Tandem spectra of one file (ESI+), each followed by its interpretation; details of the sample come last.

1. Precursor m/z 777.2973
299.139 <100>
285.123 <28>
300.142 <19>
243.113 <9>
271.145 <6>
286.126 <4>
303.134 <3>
Ion formula probably C39H45N4O13+. Class: Tetrapyrroles and derivatives. Eluted at 4.0 min.
Assigned peaks: 299.139 C17H19N2O3+; 285.123 C16H17N2O3+; 271.145 C16H19N2O2+; 243.113 C14H15N2O2+

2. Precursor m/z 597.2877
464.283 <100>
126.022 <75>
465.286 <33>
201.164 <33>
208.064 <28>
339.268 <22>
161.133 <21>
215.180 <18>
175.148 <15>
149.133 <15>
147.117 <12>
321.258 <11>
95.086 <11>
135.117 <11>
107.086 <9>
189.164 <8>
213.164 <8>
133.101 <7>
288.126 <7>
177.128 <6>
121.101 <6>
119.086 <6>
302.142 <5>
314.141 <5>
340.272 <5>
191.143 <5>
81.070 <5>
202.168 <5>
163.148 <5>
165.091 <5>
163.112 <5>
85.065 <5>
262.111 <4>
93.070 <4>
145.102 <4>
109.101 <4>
The ion is C26H49N2O9S2+. Class: Steroids and steroid derivatives. Eluted at 3.9 min.
Assigned peaks: 339.268 C24H35O+; 302.142 C14H24NO4S+; 262.111 C11H20NO4S+; 215.180 C16H23+; 213.164 C16H21+; 208.064 C7H14NO4S+; 201.164 C15H21+; 191.143 C13H19O+; 189.164 C14H21+; 177.128 C12H17O+; 175.148 C13H19+; 165.091 C10H13O2+; 163.148 C12H19+; 163.112 C11H15O+; 161.133 C12H17+; 149.133 C11H17+; 147.117 C11H15+; 145.102 C11H13+; 135.117 C10H15+; 133.101 C10H13+; 126.022 C2H8NO3S+; 121.101 C9H13+; 119.086 C9H11+; 109.101 C8H13+; 107.086 C8H11+; 95.086 C7H11+; 93.070 C7H9+; 85.065 C5H9O+; 81.070 C6H9+

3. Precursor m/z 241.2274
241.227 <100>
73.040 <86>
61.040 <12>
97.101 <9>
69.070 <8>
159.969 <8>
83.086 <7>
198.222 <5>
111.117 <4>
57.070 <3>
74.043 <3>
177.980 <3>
Likely formula C14H28N2O ([M+H]+, ion C14H29N2O+). Eluted at 4.2 min.
Assigned peaks: 241.227 C14H29N2O+ (precursor); 198.222 C13H28N+ loss of HNCO; 111.117 C8H15+ loss of C6H14N2O; 97.101 C7H13+ loss of C7H16N2O; 83.086 C6H11+ loss of C8H18N2O; 73.040 C2H5N2O+ loss of C12H24; 69.070 C5H9+ loss of C9H20N2O
Ranked candidates for C14H28N2O [M+H]+: 8% 4-undecylimidazolidin-2-one, CCCCCCCCCCCC1CNC(=O)N1; 7% 5,5-dipentyl-1,3-diazinan-2-one, CCCCCC1(CCCCC)CNC(=O)NC1; 4% 4,5,6-tri(propan-2-yl)-1,3-diazepan-2-one, CC(C)C1CNC(=O)NC(C(C)C)C1C(C)C; 3% CCCCCC1(CCCCC)CCNC(=O)N1 (in silico); 78% something else

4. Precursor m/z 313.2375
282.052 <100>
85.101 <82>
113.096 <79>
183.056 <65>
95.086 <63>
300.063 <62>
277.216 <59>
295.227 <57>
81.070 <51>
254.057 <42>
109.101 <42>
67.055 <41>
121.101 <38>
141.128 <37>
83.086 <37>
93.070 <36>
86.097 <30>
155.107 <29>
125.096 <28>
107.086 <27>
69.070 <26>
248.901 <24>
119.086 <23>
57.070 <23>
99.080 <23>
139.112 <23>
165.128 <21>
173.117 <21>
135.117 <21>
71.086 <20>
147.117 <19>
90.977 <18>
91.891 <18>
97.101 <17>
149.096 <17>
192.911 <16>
Mass differences fit H2O to 295.227, 2 H2O to 277.216. Low-mass fragments fit 173.117 C9H17O3+, 165.128 C11H17O+, 155.107 C9H15O2+, 141.128 C9H17O+, 139.112 C9H15O+, 135.117 C10H15+, 125.096 C8H13O+, 121.101 C9H13+, 113.096 C7H13O+, 109.101 C8H13+, 107.086 C8H11+, 99.080 C6H11O+, 97.101 C7H13+, 95.086 C7H11+, 93.070 C7H9+, 86.097 C5H12N+, 85.101 C6H13+, 83.086 C6H11+, 81.070 C6H9+, 71.086 C5H11+, 69.070 C5H9+, 67.055 C5H7+, 57.070 C4H9+. Eluted at 4.2 min.

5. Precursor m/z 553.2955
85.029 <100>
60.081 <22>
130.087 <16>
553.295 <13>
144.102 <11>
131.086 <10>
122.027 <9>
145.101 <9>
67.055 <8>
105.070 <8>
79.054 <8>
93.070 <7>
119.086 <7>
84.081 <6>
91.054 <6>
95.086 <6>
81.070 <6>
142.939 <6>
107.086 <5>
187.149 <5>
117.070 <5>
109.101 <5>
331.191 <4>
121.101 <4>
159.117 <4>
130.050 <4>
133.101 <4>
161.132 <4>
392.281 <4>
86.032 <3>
Low-mass fragments fit 145.101 C11H13+, 144.102 C7H14NO2+, 131.086 C10H11+, 130.087 C6H12NO2+, 119.086 C9H11+, 117.070 C9H9+, 107.086 C8H11+, 105.070 C8H9+, 95.086 C7H11+, 93.070 C7H9+, 91.054 C7H7+, 85.029 C4H5O2+, 84.081 C5H10N+, 81.070 C6H9+, 79.054 C6H7+, 67.055 C5H7+, 60.081 C3H10N+. Eluted at 4.1 min.

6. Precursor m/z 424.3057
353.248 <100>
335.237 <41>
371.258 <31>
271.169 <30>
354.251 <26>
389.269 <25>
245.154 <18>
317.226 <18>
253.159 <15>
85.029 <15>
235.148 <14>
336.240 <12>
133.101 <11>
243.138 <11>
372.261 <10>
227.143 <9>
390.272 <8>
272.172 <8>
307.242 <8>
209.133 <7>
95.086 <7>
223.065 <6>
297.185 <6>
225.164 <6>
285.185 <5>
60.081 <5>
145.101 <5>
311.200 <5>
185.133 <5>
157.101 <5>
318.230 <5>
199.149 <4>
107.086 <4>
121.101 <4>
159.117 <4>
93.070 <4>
[M+NH4]+ of C24H38O5; best candidate, uncertain: 7-Ketodeoxycholic acid, CC(CCC(=O)O)C1CCC2C3C(=O)CC4CC(O)CCC4(C)C3CC(O)C12C. Class: Steroids and steroid derivatives. Eluted at 4.1 min.
Assigned peaks: 389.269 C24H37O4+ loss of H2O + NH3; 371.258 C24H35O3+ loss of 2 H2O + NH3; 353.248 C24H33O2+ loss of H9NO3; 335.237 C24H31O+ loss of H11NO4; 311.200 C21H27O2+ loss of C3H15NO3; 307.242 C23H31+ loss of CH11NO5; 227.143 C16H19O+ loss of C8H23NO4; 225.164 C17H21+ loss of C7H21NO5; 209.133 C16H17+; 199.149 C15H19+; 185.133 C14H17+; 159.117 C12H15+; 157.101 C12H13+; 145.101 C11H13+; 133.101 C10H13+; 121.101 C9H13+; 107.086 C8H11+; 95.086 C7H11+; 93.070 C7H9+; 85.029 C4H5O2+
Ranked candidates for C24H38O5 [M+NH4]+: 66% 7-Ketodeoxycholic acid, CC(CCC(=O)O)C1CCC2C3C(=O)CC4CC(O)CCC4(C)C3CC(O)C12C; 34% something else

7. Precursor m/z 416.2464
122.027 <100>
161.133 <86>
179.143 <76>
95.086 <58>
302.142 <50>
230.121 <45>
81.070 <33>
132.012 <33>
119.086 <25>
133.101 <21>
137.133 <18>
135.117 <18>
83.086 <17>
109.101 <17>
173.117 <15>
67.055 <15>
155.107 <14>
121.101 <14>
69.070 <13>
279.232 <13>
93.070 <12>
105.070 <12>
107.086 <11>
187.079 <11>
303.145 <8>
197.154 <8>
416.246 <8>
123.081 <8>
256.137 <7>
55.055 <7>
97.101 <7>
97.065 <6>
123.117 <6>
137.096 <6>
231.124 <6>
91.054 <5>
Ion formula probably C21H38NO5S+. Eluted at 3.9 min.
Assigned peaks: 416.246 C21H38NO5S+ (precursor); 302.142 C14H24NO4S+ loss of C7H14O; 279.232 C18H31O2+ loss of C3H7NO3S; 256.137 C13H22NO2S+ loss of C8H16O3; 230.121 C11H20NO2S+ loss of C10H18O3; 197.154 C12H21O2+; 187.079 C9H15O2S+; 179.143 C12H19O+; 173.117 C9H17O3+; 161.133 C12H17+; 155.107 C9H15O2+; 137.133 C10H17+; 137.096 C9H13O+; 135.117 C10H15+; 133.101 C10H13+; 132.012 C4H6NO2S+; 123.117 C9H15+; 123.081 C8H11O+; 122.027 C3H8NO2S+; 121.101 C9H13+; 119.086 C9H11+; 109.101 C8H13+; 107.086 C8H11+; 105.070 C8H9+; 97.101 C7H13+; 97.065 C6H9O+; 95.086 C7H11+; 93.070 C7H9+; 91.054 C7H7+; 83.086 C6H11+; 81.070 C6H9+; 69.070 C5H9+; 67.055 C5H7+; 55.055 C4H7+

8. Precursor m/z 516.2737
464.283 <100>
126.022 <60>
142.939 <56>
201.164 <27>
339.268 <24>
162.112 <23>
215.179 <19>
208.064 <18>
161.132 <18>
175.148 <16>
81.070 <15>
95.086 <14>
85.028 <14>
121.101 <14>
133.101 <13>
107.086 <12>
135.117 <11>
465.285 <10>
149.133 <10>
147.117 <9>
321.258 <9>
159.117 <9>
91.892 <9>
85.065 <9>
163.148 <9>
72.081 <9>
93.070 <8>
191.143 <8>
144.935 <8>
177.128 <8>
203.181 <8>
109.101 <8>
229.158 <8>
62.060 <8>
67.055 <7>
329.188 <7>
Low-mass fragments fit 163.148 C12H19+, 162.112 C7H16NO3+, 161.132 C12H17+, 159.117 C12H15+, 149.133 C11H17+, 147.117 C11H15+, 135.117 C10H15+, 133.101 C10H13+, 121.101 C9H13+, 109.101 C8H13+, 107.086 C8H11+, 95.086 C7H11+, 93.070 C7H9+, 85.065 C5H9O+, 85.028 C4H5O2+, 81.070 C6H9+, 72.081 C4H10N+, 67.055 C5H7+, 62.060 C2H8NO+. Eluted at 4.0 min.

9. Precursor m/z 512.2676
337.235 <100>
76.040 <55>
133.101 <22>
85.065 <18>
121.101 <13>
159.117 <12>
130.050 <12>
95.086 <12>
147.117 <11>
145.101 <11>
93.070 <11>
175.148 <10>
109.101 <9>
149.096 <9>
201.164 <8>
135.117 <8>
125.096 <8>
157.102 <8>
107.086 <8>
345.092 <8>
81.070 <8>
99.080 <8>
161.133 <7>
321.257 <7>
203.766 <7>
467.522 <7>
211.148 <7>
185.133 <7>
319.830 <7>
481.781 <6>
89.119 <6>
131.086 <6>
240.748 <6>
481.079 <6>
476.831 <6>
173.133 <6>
Ion formula probably C26H42NO7S+. Eluted at 4.2 min.
Assigned peaks: 321.257 C24H33+ loss of C2H9NO7S; 211.148 C16H19+; 201.164 C15H21+; 185.133 C14H17+; 175.148 C13H19+; 173.133 C13H17+; 161.133 C12H17+; 159.117 C12H15+; 157.102 C12H13+; 149.096 C10H13O+; 147.117 C11H15+; 145.101 C11H13+; 135.117 C10H15+; 133.101 C10H13+; 131.086 C10H11+; 130.050 C5H8NO3+; 125.096 C8H13O+; 121.101 C9H13+; 109.101 C8H13+; 107.086 C8H11+; 99.080 C6H11O+; 95.086 C7H11+; 93.070 C7H9+; 85.065 C5H9O+; 81.070 C6H9+; 76.040 C2H6NO2+
Ranked candidates: 7% CC(CCC(=O)NCC(=O)O)C1CCC2C3C(O)CC4CC(OS(=O)(=O)O)CCC4(C)C3CCC12C as [M+H-H2O]+; 4% CC(CCC(=O)NCC(=O)O)C1CCC2C3CC=C4CC(OS(=O)(=O)O)CCC4(C)C3CCC12C as [M+H]+; 89% something else

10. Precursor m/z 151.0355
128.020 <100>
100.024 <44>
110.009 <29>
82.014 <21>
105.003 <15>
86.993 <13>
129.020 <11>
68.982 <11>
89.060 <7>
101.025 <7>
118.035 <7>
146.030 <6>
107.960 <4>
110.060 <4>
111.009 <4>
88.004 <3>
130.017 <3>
Likely magnesium adduct ion: MgC5H7N2O2+. Eluted at 4.2 min.

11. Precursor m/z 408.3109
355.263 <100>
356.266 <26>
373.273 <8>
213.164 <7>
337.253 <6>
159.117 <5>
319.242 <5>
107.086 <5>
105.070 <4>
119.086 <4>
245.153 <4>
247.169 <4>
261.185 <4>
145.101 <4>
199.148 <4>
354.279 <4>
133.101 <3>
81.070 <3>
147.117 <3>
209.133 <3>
Tentatively 7alpha-hydroxy-3-oxo-5beta-cholan-24-oate, CC(CCC(=O)O)C1CCC2C3C(O)CC4CC(=O)CCC4(C)C3CCC12C or a related isomer (C24H38O4, [M+NH4]+). Class: Steroids and steroid derivatives. Eluted at 3.9 min.
Assigned peaks: 373.273 C24H37O3+ loss of H2O + NH3; 355.263 C24H35O2+ loss of 2 H2O + NH3; 337.253 C24H33O+ loss of H9NO3; 319.242 C24H31+ loss of H11NO4; 213.164 C16H21+ loss of C8H21NO4; 159.117 C12H15+; 119.086 C9H11+; 107.086 C8H11+; 105.070 C8H9+
Ranked candidates for C24H38O4 [M+NH4]+: 30% Apocholic acid, CC(CCC(=O)O)C1CCC2=C3CCC4CC(O)CCC4(C)C3CC(O)C21C; 12% 7alpha-hydroxy-3-oxo-5beta-cholan-24-oate, CC(CCC(=O)O)C1CCC2C3C(O)CC4CC(=O)CCC4(C)C3CCC12C; 58% something else

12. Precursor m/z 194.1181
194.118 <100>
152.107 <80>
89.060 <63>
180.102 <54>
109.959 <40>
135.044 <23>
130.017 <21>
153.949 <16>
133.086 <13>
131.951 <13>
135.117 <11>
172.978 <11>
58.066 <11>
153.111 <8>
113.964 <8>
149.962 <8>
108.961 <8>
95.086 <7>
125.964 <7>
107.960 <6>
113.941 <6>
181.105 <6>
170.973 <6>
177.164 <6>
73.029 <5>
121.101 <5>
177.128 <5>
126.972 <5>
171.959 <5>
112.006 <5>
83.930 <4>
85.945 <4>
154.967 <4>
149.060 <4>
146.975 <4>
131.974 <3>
Ion formula probably C11H16NO2+. Eluted at 4.1 min.
Assigned peaks: 194.118 C11H16NO2+ (precursor); 180.102 C10H14NO2+ loss of CH2; 152.107 C9H14NO+ loss of C2H2O; 149.060 C9H9O2+ loss of C2H7N; 135.117 C10H15+ loss of CHNO2; 135.044 C8H7O2+ loss of C3H9N; 121.101 C9H13+ loss of C2H3NO2; 95.086 C7H11+ loss of C4H5NO2; 73.029 C3H5O2+ loss of C8H11N; 58.066 C3H8N+ loss of C8H8O2

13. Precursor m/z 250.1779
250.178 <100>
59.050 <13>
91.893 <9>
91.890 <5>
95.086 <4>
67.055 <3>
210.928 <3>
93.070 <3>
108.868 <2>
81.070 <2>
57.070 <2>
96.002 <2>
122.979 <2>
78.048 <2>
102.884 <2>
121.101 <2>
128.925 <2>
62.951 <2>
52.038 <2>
The ion is C13H25NNaO2+. This ion alone may not settle the call. Eluted at 4.1 min.

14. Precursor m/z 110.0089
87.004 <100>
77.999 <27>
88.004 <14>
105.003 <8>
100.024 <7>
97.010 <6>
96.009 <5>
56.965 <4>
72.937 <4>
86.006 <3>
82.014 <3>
Likely magnesium adduct ion: MgC3H4NO2+. Eluted at 4.1 min.

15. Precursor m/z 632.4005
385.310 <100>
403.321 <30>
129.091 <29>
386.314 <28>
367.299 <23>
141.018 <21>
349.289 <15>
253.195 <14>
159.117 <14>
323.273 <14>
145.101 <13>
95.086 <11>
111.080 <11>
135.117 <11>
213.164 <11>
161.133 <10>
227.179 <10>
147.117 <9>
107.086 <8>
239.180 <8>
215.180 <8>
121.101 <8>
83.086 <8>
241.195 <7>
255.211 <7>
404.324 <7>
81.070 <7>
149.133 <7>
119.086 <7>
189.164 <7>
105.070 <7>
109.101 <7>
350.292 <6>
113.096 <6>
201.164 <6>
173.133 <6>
Likely formula C32H54O11 ([M+NH4]+, ion C32H58NO11+). Class: Steroids and steroid derivatives. Eluted at 3.9 min.
Assigned peaks: 403.321 C26H43O3+; 323.273 C24H35+; 255.211 C19H27+; 253.195 C19H25+; 241.195 C18H25+; 239.180 C18H23+; 227.179 C17H23+; 215.180 C16H23+; 213.164 C16H21+; 201.164 C15H21+; 189.164 C14H21+; 173.133 C13H17+; 161.133 C12H17+; 159.117 C12H15+; 149.133 C11H17+; 147.117 C11H15+; 145.101 C11H13+; 141.018 C6H5O4+; 135.117 C10H15+; 129.091 C7H13O2+; 121.101 C9H13+; 119.086 C9H11+; 113.096 C7H13O+; 111.080 C7H11O+; 109.101 C8H13+; 107.086 C8H11+; 105.070 C8H9+; 95.086 C7H11+; 83.086 C6H11+; 81.070 C6H9+

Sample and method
Organism or sample type: Homo sapiens
Instrument: Q Exactive
Preparation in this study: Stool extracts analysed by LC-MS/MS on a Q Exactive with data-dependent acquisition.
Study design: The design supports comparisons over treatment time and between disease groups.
Clinical group: Crohn's disease
Material: feces
Time: week 2
Dataset: Untargeted Metabolomics Samples UCSD
